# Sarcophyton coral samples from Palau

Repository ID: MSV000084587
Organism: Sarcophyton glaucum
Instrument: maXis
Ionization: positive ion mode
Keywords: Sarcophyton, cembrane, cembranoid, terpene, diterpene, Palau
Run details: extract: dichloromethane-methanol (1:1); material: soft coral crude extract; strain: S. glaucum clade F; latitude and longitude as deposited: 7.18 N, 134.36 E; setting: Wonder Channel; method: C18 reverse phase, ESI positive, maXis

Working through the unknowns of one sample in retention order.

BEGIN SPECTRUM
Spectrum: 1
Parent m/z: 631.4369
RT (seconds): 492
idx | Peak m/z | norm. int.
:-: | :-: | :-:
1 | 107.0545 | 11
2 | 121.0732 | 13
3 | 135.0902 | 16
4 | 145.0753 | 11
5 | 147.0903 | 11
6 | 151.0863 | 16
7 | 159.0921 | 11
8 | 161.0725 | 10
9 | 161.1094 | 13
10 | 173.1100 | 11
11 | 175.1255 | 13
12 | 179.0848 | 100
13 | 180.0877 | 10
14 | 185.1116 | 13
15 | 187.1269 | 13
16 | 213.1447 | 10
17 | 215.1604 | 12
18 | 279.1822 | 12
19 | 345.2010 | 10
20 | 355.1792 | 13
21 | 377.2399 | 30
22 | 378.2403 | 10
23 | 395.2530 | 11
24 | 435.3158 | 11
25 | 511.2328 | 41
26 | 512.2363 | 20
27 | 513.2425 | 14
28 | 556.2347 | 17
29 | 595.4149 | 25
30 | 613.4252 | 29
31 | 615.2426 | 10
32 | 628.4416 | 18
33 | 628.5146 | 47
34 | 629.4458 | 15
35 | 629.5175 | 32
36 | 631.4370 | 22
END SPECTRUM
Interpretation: Precursor loses H2O to 613.4252, 2 H2O to 595.4149. Low-mass fragments fit 159.0921 C10H11N2+, 151.0863 C8H11N2O+.

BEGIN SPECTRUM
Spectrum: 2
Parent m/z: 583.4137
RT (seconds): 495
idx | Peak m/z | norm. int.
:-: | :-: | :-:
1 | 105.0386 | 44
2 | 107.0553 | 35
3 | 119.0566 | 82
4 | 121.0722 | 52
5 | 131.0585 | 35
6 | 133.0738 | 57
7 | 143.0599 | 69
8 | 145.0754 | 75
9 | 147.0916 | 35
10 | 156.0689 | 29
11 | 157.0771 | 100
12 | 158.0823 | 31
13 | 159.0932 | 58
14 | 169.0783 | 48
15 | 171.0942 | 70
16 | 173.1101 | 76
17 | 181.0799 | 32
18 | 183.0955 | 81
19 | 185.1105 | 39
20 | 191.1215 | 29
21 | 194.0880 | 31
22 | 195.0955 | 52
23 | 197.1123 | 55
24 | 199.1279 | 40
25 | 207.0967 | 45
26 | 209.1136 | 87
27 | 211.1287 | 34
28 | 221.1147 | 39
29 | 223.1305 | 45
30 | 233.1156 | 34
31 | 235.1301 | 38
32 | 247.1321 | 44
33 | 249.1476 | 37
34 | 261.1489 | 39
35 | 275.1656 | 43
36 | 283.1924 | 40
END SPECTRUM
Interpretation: Low-mass fragments fit 143.0599 C9H7N2+.

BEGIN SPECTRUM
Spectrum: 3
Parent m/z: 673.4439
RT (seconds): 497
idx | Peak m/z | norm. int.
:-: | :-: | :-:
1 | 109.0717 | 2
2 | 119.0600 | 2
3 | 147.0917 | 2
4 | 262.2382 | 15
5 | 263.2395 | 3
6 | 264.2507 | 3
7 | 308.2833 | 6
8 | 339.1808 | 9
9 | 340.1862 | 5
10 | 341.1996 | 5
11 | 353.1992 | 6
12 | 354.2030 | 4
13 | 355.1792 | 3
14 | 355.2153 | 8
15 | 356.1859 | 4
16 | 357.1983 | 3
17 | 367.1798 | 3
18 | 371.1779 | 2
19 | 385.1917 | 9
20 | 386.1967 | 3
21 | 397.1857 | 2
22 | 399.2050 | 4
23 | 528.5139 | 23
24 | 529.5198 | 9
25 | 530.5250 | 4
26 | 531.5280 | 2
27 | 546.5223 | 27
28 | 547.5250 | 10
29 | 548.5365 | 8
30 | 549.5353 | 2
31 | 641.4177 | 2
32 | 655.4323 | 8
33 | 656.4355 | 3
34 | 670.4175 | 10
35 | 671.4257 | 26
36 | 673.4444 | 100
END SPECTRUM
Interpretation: Precursor loses H2O to 655.4323. Low-mass fragments fit 119.0600 C7H7N2+.

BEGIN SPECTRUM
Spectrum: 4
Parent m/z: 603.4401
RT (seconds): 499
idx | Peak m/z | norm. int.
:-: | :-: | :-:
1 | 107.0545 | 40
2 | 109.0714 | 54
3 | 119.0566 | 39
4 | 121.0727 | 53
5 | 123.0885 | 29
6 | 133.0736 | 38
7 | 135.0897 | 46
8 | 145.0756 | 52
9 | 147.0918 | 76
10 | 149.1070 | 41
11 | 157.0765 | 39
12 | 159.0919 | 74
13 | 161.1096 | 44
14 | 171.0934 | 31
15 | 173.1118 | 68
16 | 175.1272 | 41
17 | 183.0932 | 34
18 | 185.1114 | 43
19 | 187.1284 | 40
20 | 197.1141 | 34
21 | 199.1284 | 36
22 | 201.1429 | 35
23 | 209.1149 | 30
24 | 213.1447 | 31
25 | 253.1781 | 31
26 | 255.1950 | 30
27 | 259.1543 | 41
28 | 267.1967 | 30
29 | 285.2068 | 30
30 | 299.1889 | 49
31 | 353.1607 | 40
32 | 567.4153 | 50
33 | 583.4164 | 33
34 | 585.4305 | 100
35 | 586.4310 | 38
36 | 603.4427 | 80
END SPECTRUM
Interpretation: Low-mass fragments fit 159.0919 C10H11N2+, 157.0765 C10H9N2+, 149.1070 C9H13N2+, 145.0756 C9H9N2+. Commonly read as 159.0919 (tryptophan immonium), though other structures fit.

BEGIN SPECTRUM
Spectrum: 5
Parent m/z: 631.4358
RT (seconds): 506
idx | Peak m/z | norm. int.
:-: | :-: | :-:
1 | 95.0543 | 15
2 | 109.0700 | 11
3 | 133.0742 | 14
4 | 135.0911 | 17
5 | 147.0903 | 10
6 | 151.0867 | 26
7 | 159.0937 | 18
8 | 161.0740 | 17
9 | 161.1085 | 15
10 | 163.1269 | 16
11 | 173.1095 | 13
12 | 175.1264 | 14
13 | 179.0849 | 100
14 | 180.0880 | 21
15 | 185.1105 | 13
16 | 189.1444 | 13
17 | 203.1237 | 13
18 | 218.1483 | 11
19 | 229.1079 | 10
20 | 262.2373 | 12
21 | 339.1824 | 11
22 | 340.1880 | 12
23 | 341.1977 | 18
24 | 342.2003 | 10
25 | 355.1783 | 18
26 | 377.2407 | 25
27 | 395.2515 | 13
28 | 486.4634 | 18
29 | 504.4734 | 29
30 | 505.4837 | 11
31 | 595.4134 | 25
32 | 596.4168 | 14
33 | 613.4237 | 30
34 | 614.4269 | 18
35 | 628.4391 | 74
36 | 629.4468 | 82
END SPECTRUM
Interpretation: Precursor loses H2O to 613.4237, 2 H2O to 595.4134. Low-mass fragments fit 151.0867 C8H11N2O+, 135.0911 C8H11N2+.

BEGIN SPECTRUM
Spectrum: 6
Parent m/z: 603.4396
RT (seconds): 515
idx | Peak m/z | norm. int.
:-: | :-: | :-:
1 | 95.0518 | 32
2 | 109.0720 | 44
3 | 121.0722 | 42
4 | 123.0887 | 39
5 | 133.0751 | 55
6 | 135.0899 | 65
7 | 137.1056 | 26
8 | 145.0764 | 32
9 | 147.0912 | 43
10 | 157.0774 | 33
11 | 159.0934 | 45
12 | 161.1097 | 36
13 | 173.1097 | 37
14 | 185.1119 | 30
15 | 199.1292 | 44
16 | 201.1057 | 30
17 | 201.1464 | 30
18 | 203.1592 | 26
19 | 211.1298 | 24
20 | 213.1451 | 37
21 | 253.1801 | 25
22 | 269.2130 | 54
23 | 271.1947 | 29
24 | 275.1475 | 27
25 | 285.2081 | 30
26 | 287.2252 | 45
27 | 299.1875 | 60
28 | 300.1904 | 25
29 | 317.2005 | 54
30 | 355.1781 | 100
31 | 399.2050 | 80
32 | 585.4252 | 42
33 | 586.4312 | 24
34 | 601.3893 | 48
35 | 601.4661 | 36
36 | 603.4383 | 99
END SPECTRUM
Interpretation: Low-mass fragments fit 145.0764 C9H9N2+.

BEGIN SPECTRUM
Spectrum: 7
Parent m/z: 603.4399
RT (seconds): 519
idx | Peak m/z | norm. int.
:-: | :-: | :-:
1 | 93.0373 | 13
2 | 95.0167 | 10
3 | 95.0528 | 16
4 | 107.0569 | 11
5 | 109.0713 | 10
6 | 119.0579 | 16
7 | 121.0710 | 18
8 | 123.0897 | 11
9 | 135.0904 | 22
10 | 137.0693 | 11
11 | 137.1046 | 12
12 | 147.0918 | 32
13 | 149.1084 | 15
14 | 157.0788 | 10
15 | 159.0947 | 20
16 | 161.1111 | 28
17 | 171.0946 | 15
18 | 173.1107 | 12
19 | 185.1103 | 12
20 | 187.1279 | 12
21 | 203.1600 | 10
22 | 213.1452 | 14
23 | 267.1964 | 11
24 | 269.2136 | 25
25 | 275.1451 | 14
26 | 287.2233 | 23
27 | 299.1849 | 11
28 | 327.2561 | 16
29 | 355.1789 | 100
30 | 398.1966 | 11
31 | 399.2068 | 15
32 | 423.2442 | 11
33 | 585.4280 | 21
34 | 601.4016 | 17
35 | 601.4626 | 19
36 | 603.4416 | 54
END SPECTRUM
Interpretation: Precursor loses H2O to 585.4280.

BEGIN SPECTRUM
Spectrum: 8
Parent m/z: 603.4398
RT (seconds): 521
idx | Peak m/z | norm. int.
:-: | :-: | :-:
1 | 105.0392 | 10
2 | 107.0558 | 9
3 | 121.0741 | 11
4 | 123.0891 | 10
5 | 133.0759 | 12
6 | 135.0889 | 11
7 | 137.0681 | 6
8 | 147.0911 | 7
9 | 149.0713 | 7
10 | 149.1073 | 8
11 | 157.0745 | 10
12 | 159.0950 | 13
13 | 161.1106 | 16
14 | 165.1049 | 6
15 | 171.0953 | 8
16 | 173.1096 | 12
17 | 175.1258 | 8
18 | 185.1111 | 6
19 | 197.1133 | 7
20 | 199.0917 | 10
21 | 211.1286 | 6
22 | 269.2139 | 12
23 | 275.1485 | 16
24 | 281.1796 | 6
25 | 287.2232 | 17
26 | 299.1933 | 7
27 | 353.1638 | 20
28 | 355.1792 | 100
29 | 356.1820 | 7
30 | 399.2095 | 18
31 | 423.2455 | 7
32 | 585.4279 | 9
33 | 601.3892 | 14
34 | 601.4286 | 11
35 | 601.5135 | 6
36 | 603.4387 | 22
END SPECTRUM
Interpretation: Low-mass fragments fit 149.1073 C9H13N2+, 133.0759 C8H9N2+.

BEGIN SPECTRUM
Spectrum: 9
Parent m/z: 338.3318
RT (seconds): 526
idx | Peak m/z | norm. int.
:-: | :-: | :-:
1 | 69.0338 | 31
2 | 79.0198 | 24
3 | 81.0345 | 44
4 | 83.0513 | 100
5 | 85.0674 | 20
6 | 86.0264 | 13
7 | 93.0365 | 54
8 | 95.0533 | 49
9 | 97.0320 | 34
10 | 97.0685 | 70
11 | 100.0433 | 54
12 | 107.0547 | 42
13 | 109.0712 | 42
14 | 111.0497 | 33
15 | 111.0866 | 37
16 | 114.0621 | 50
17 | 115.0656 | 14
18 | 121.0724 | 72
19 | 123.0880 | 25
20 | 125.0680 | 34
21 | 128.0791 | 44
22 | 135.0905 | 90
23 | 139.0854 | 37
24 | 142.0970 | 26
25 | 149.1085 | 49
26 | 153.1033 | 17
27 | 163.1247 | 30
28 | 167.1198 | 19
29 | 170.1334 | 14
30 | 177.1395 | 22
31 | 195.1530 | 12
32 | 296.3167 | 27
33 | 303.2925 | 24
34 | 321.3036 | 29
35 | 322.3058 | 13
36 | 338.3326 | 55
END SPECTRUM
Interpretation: Precursor loses NH3 to 321.3036. Low-mass fragments fit 69.0338 C4H5O+.

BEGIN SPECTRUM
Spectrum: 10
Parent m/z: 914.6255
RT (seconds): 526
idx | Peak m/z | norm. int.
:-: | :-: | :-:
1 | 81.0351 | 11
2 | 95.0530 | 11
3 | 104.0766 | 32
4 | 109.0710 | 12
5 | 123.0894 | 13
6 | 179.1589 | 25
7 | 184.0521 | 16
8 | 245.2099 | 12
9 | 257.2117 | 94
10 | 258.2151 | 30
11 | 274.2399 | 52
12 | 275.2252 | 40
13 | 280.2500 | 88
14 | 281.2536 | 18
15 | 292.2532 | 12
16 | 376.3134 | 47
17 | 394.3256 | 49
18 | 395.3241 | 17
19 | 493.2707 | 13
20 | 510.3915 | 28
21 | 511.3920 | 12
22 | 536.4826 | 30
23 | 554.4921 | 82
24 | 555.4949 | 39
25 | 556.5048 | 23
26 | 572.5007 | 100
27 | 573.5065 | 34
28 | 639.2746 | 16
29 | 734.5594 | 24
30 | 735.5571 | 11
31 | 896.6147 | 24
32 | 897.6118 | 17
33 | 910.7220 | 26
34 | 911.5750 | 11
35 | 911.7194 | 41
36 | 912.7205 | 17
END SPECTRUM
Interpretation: Precursor loses H2O to 896.6147, C6H12O6 to 734.5594.

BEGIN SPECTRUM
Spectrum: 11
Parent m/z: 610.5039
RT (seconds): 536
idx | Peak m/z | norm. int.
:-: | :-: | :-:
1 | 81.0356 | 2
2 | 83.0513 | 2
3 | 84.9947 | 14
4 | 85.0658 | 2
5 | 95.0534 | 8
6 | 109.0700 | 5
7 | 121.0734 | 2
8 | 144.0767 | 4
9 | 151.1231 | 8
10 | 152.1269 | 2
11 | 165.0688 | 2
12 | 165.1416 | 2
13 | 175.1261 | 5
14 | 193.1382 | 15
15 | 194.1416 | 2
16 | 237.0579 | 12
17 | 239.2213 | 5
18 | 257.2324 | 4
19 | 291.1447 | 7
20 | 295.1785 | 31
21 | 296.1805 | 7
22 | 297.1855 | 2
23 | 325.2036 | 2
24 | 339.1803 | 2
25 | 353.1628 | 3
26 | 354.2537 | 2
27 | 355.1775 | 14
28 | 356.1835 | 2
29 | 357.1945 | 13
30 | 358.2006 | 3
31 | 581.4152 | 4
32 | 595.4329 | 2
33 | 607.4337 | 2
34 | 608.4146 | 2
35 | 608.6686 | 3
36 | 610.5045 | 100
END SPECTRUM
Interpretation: Low-mass fragments fit 151.1231 C9H15N2+, 144.0767 C5H10N3O2+.

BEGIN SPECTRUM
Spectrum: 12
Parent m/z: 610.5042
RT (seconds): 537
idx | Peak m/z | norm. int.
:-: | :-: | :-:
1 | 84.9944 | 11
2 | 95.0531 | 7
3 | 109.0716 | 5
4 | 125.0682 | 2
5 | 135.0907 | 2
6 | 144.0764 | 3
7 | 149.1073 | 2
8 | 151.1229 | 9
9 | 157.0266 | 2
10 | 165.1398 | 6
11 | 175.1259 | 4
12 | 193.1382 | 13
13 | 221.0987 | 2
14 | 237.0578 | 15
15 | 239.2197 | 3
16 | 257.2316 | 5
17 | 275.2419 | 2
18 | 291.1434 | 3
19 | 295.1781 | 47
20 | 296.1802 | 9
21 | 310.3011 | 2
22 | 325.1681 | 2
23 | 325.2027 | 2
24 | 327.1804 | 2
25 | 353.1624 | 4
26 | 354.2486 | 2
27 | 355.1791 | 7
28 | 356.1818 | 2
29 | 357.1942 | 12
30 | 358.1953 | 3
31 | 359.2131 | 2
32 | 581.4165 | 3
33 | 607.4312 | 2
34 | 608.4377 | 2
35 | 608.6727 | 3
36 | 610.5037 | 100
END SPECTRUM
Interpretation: Low-mass fragments fit 151.1229 C9H15N2+, 144.0764 C5H10N3O2+.

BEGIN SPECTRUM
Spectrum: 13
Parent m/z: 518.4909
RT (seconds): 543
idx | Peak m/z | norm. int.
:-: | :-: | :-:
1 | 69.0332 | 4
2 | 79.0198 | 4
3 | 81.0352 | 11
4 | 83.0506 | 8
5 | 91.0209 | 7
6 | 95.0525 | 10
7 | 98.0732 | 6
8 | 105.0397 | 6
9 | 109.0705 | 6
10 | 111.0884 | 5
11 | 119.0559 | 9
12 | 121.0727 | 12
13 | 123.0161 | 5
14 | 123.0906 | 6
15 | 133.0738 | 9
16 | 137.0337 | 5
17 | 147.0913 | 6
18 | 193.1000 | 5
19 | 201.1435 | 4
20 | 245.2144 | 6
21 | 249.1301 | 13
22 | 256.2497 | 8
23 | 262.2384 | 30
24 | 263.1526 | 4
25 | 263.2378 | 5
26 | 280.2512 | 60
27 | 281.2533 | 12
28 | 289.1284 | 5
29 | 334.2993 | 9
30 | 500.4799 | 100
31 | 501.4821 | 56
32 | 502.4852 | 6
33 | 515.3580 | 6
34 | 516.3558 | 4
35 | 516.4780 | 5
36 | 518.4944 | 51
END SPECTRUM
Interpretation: Precursor loses H2O to 500.4799.

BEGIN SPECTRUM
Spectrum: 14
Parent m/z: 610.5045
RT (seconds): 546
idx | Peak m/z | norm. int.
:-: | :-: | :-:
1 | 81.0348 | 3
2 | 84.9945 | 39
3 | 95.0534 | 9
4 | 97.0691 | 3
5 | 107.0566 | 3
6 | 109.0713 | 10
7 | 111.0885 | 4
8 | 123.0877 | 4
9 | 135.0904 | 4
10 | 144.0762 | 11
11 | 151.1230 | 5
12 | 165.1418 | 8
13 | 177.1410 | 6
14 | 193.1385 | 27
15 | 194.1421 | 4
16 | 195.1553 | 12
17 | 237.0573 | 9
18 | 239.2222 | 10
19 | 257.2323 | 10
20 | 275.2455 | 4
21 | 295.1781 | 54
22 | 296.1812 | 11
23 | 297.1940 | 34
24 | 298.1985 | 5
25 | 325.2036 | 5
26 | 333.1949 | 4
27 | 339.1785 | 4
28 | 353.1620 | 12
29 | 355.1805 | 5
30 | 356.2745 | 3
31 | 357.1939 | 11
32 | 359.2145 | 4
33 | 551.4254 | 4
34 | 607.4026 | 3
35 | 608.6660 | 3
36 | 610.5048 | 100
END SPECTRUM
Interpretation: Low-mass fragments fit 151.1230 C9H15N2+, 144.0762 C5H10N3O2+.

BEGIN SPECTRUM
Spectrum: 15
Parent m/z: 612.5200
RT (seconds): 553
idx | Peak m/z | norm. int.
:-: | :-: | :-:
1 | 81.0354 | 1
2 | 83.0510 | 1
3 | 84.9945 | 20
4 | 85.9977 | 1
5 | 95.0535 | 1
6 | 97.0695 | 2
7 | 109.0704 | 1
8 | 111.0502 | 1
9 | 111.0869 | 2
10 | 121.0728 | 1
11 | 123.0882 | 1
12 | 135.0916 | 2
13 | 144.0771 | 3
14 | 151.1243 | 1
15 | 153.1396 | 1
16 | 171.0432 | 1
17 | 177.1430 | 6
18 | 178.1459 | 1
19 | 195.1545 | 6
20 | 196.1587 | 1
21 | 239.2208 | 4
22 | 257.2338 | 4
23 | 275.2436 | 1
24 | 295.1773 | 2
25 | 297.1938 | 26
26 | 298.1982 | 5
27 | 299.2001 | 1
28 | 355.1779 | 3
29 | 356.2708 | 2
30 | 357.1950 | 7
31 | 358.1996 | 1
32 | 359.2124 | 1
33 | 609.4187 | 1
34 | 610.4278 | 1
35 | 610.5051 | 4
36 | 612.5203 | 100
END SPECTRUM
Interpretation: Low-mass fragments fit 144.0771 C5H10N3O2+, 135.0916 C8H11N2+.

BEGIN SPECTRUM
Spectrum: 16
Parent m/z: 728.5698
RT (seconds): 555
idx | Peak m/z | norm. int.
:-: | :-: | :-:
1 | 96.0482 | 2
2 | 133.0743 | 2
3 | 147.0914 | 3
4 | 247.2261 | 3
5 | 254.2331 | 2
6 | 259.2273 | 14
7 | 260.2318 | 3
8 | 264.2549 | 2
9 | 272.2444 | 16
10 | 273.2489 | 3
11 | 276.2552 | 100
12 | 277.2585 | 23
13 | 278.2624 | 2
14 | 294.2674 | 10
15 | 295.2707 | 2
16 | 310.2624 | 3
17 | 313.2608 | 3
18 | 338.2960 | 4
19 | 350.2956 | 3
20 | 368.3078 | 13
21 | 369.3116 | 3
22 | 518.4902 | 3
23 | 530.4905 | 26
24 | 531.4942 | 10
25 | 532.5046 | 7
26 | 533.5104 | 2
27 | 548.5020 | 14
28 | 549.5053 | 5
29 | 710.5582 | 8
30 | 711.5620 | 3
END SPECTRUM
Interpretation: Ion formula probably C41H78NO9+. A better scan would help confirm this.
